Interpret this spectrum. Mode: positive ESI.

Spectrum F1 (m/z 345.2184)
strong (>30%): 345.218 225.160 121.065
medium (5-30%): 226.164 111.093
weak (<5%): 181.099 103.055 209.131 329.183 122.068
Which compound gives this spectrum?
Candidate ion formulas, none certain: C20H29N2O3+, score 0.29. Fragments with one fitting formula: 121.065 C8H9O+, 111.093 C6H11N2+, 103.055 C8H7+. Eluted at 248 s.

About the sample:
Source given for the study: food metagenome
MS platform: maXis
Material: Grain_mixture_only_brewing
Food category: food_source_plant
Method: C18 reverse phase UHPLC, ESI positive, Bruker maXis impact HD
Extract: ethanol-water (19:1)
Setting: solid material, frozen
Data set: GFOP - Food - Beverage - Data set 1
